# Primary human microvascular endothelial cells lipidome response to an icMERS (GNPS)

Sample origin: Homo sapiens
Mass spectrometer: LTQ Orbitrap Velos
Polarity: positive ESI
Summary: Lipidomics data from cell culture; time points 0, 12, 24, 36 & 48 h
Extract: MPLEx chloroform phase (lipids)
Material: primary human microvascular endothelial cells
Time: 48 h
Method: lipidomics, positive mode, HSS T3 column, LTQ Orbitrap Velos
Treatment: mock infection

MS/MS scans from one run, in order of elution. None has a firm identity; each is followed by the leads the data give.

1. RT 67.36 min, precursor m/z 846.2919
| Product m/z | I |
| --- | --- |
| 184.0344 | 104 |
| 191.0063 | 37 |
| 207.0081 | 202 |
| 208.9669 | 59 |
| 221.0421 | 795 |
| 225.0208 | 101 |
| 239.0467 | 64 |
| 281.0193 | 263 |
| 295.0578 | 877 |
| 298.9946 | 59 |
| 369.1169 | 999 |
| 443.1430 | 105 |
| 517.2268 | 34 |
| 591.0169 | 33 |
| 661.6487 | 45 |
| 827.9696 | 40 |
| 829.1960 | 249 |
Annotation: Likely siloxane background ion. A better scan would help confirm this.

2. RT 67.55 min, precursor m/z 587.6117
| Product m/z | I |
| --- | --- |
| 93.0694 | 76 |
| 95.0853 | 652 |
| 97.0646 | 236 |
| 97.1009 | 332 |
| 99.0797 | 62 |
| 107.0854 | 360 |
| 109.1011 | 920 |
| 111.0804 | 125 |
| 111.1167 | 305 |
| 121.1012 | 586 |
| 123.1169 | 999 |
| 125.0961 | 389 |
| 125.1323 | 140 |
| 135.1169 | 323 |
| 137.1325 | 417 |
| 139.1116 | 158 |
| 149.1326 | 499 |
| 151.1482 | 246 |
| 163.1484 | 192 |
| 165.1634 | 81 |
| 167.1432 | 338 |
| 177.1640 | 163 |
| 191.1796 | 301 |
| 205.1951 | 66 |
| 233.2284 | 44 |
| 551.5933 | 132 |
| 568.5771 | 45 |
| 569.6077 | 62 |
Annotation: Ranked ion formulas (unconfirmed): C41H79O+, score 0.71. Assuming C41H79O+: main product ions: 205.1951 C15H25+, 191.1796 C14H23+, 177.1640 C13H21+, 167.1432 C11H19O+, 165.1634 C12H21+, 163.1484 C12H19+, 151.1482 C11H19+, 149.1326 C11H17+, 139.1116 C9H15O+, 137.1325 C10H17+, 135.1169 C10H15+, 125.1323 C9H17+, 125.0961 C8H13O+, 123.1169 C9H15+, 121.1012 C9H13+, 111.1167 C8H15+, 111.0804 C7H11O+, 109.1011 C8H13+, 107.0854 C8H11+, 99.0797 C6H11O+, 97.1009 C7H13+, 97.0646 C6H9O+, 95.0853 C7H11+, 93.0694 C7H9+.

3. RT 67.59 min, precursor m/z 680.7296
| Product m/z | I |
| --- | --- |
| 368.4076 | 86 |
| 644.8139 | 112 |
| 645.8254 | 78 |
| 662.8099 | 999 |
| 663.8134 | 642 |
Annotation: Likely inorganic or metal-containing ion. A better scan would help confirm this.

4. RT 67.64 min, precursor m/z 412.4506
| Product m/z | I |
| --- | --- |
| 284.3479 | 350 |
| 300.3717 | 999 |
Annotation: Tentative composition C27H58NO+. Some main peaks are unassigned, so the spectrum may be mixed.

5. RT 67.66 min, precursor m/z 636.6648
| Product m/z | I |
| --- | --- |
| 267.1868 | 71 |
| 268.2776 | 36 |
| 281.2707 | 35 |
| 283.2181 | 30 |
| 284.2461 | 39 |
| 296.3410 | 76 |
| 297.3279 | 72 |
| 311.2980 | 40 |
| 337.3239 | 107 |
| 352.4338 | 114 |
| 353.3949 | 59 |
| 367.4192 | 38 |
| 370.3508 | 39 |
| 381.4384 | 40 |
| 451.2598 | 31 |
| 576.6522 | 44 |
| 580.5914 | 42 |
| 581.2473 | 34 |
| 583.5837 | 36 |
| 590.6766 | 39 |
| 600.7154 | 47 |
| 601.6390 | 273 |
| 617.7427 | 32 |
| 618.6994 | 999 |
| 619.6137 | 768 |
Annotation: Tentative composition C42H86NO2+.

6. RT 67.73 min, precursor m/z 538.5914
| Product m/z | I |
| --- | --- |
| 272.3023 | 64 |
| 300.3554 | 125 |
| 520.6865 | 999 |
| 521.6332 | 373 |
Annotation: Tentative composition C36H76NO+.

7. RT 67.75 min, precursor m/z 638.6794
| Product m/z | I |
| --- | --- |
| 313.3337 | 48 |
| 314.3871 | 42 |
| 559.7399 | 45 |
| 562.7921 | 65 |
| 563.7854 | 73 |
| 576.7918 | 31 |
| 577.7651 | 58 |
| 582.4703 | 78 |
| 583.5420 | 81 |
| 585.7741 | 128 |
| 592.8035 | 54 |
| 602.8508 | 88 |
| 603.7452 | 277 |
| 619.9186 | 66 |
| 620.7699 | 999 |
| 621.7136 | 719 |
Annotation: Composition C42H88NO2+; not identified further. A better scan would help confirm this. Some main peaks are unassigned, so the spectrum may be mixed.

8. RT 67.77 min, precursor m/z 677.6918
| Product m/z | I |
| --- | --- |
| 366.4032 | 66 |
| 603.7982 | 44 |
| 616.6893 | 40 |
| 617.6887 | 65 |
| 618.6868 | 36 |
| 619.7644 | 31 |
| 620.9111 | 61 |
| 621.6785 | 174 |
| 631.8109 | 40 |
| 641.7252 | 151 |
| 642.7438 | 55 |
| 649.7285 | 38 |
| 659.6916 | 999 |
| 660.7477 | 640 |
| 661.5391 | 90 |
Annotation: Likely inorganic or metal-containing ion.

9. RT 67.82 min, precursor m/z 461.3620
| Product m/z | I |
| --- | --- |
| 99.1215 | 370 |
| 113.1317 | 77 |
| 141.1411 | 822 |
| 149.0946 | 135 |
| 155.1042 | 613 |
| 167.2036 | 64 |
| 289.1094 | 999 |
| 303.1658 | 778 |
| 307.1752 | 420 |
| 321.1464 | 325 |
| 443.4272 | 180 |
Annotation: Composition C29H49O4+; not identified further. A better scan would help confirm this. Some main peaks are unassigned, so the spectrum may be mixed.

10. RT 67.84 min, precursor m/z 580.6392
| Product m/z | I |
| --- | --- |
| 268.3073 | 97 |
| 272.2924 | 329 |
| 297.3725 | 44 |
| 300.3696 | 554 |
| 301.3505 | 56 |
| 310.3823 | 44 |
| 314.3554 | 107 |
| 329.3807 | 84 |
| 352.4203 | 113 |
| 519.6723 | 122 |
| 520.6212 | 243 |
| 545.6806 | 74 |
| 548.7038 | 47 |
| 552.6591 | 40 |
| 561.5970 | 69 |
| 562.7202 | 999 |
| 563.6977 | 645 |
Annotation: Tentative composition C39H82NO+. A better scan would help confirm this.

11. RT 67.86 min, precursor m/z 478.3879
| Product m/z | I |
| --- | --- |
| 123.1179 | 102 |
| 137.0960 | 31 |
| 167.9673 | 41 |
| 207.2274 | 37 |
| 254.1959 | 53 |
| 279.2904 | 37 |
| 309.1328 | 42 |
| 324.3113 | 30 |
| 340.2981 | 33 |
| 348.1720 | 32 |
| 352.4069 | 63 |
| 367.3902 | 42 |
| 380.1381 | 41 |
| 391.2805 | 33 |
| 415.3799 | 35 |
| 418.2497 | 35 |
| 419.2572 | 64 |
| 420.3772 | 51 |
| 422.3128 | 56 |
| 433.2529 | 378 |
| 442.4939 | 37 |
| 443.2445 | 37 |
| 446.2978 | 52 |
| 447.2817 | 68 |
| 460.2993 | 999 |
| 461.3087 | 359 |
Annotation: Tentative composition C29H52NO4+. A better scan would help confirm this.

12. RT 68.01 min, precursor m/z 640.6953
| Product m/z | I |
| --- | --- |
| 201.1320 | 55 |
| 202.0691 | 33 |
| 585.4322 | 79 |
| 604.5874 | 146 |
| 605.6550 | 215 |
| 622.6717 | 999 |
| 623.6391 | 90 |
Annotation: Likely inorganic or metal-containing ion. A better scan would help confirm this.

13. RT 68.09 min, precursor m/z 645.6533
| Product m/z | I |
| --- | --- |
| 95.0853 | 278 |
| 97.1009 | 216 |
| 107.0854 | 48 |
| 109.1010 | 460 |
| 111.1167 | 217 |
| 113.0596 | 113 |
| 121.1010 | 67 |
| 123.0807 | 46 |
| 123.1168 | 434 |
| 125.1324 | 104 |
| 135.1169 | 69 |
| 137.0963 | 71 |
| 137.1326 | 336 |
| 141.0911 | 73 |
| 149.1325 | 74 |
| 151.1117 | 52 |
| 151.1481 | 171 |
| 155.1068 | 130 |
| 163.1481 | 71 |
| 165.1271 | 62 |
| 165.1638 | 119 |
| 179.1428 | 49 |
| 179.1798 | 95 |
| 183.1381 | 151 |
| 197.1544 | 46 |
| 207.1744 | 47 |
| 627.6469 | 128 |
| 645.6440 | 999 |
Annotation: Ranked ion formulas (unconfirmed): C44H85O2+, score 0.86. Assuming C44H85O2+: assigned ions: 627.6469 C44H83O+, 207.1744 C14H23O+, 197.1544 C12H21O2+, 183.1381 C11H19O2+, 179.1798 C13H23+, 179.1428 C12H19O+, 165.1638 C12H21+, 165.1271 C11H17O+, 163.1481 C12H19+, 155.1068 C9H15O2+, 151.1481 C11H19+, 151.1117 C10H15O+, 149.1325 C11H17+, 141.0911 C8H13O2+, 137.1326 C10H17+, 137.0963 C9H13O+, 135.1169 C10H15+, 125.1324 C9H17+, 123.1168 C9H15+, 123.0807 C8H11O+, 121.1010 C9H13+, 113.0596 C6H9O2+, 111.1167 C8H15+, 109.1010 C8H13+, 107.0854 C8H11+, 97.1009 C7H13+, 95.0853 C7H11+.

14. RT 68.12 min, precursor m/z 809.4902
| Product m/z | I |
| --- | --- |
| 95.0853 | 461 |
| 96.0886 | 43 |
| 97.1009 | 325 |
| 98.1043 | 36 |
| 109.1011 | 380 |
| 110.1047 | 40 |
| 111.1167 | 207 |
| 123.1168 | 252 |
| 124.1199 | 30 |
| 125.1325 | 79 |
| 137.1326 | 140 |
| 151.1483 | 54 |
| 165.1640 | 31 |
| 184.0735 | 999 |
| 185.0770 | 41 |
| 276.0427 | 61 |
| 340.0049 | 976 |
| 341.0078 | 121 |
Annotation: Low-mass fragments fit 151.1483 C11H19+, 137.1326 C10H17+, 125.1325 C9H17+, 123.1168 C9H15+, 111.1167 C8H15+, 109.1011 C8H13+, 97.1009 C7H13+, 95.0853 C7H11+.

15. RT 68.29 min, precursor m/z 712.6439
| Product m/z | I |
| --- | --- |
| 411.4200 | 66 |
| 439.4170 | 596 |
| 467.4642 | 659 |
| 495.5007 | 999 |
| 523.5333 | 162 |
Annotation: Composition C43H86NO6+; not identified further. Likely class: Glycerolipids. A better scan would help confirm this.
Peaks: 439.4170: C28H55O3+ | 411.4200: C27H55O2+

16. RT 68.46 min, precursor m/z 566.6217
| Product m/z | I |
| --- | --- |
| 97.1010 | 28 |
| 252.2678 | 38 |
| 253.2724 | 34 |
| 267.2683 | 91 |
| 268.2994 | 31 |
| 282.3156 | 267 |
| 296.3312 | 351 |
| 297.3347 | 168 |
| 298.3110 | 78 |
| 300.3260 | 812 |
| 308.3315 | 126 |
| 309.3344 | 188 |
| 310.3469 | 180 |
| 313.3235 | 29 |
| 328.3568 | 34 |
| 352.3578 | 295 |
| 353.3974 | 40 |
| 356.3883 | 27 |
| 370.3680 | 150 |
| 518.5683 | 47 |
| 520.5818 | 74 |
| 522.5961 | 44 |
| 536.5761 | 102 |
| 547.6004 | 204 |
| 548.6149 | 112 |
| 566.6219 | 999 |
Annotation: Tentative composition C38H80NO+.
Peaks: 566.6219: C38H80NO+ (precursor) | 548.6149: C38H78N+ | 536.5761: C36H74NO+ | 522.5961: C36H76N+ | 520.5818: C36H74N+ | 518.5683: C36H72N+ | 328.3568: C21H46NO+ | 310.3469: C21H44N+ | 308.3315: C21H42N+ | 300.3260: C19H42NO+ | 298.3110: C19H40NO+ | 296.3312: C20H42N+ | 282.3156: C19H40N+ | 267.2683: C18H35O+ | 252.2678: C17H34N+
Candidates for C38H79NO [M+H]+, with the chance of each: CCCCCCCCCCCCCCCCCCC[NH+]([O-])CCCCCCCCCCCCCCCCCCC (in silico) (0.10) | something else (0.90)

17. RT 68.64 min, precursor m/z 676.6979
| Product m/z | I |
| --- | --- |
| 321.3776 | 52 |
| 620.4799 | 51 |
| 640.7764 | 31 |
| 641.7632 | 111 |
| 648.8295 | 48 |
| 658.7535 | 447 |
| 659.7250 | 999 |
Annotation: Tentative composition C45H90NO2+. A better scan would help confirm this. Some main peaks are unassigned, so the spectrum may be mixed.

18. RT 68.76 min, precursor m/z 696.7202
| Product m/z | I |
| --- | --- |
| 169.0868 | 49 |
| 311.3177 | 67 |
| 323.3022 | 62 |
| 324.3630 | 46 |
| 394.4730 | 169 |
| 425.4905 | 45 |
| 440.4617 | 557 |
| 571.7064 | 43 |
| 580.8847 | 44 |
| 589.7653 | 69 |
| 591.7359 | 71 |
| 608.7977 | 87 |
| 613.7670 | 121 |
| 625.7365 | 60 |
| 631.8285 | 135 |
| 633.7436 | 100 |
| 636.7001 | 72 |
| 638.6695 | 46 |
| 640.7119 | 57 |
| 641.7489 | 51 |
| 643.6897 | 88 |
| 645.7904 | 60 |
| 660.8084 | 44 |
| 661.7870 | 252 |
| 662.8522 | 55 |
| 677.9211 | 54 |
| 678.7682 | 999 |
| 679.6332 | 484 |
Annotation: Likely inorganic or metal-containing ion.

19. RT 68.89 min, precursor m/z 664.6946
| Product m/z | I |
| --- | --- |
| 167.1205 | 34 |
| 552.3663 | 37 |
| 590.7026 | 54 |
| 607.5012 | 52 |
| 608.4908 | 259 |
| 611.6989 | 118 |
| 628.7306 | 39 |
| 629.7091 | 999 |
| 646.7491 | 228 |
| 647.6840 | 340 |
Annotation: Composition C44H90NO2+; not identified further. A better scan would help confirm this. Some main peaks are unassigned, so the spectrum may be mixed.
